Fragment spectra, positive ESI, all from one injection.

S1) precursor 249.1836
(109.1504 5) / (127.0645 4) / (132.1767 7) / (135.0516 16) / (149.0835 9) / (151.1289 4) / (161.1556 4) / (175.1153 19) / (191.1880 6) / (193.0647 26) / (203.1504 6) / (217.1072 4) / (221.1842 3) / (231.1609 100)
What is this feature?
The ion is C16H25O2+. This scan alone may not settle the call. Much of the strong signal is not assigned to this ion. tR 9.8 min.

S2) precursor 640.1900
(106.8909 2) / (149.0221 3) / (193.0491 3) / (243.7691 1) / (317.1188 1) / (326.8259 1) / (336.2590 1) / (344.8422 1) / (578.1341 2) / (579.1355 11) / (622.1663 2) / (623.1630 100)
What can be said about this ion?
Losses from the precursor: NH3 to 623.1630. No confident formula. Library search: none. tR 10.1 min.

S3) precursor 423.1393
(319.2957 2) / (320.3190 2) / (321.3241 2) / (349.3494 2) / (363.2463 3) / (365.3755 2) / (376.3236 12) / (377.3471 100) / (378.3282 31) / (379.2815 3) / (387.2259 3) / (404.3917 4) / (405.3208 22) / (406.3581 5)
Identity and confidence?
Ion formula probably C22H24NaO7+. This ion alone may not settle the call. Much of the strong signal is not assigned to this ion. tR 9.5 min.

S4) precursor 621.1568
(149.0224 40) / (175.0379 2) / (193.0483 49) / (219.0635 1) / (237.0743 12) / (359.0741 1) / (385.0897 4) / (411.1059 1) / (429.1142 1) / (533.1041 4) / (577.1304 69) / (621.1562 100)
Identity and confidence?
Ion formula probably C32H29O13+. This ion alone may not settle the call. (p = 0.73). tR 9.7 min.
Annotated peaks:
- 621.1562: C32H29O13+ precursor
- 577.1304: C30H25O12+
- 533.1041: C28H21O11+
- 385.0897: C20H17O8+
- 237.0743: C12H13O5+
- 193.0483: C10H9O4+
- 149.0224: C8H5O3+

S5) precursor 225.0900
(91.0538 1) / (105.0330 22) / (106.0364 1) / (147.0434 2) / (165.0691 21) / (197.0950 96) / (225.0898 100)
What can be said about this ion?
[M+H-H2O]+ of C15H14O3; best candidate, uncertain: methyl 2-hydroxy-2,2-diphenylacetate, COC(=O)C(O)(c1ccccc1)c1ccccc1. (p = 0.69). tR 9.7 min.
Annotated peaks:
- 225.0898: C15H13O2+ precursor
- 197.0950: C14H13O+
- 165.0691: C13H9+
- 105.0330: C7H5O+
Structure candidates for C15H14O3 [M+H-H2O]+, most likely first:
- 0.69 methyl 2-hydroxy-2,2-diphenylacetate, COC(=O)C(O)(c1ccccc1)c1ccccc1
- 0.31 not listed

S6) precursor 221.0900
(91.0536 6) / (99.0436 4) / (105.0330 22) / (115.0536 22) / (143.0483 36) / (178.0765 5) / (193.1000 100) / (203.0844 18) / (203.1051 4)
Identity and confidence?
Fragments with one fitting formula: 115.0536 C9H7+, 91.0536 C7H7+. No confident formula. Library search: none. tR 9.6 min.

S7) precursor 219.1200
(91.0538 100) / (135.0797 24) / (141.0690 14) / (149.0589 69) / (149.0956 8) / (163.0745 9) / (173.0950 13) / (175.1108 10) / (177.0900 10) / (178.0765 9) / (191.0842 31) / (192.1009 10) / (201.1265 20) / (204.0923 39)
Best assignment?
Fragments with one fitting formula: 91.0538 C7H7+. Possible markers: 91.0538 (benzyl or tropylium). No confident formula. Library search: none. tR 9.6 min.

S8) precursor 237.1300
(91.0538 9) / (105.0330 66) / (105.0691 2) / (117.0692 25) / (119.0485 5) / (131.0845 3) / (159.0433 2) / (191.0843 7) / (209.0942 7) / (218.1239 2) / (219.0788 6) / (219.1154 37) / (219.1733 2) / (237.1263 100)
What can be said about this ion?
Fragments with one fitting formula: 117.0692 C9H9+, 91.0538 C7H7+. No confident formula. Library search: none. tR 9.4 min.

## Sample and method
Organism: Homo sapiens
MS platform: LTQ Orbitrap Velos
Study design: Lipidomics of primary human airway epithelial cells infected with recombinant icMERS-CoV or mock-treated, sampled over a 0 to 48 h time course. The design compares infected with time-matched mock cells to define the host lipid response.
Sample metadata: extract: MPLEx chloroform/methanol, lipid phase; method: lipidomics, positive mode, LC-MS/MS, LTQ Orbitrap Velos; treatment: icMERS-CoV infection; time: 48 h; material: primary human airway epithelial cells
Study: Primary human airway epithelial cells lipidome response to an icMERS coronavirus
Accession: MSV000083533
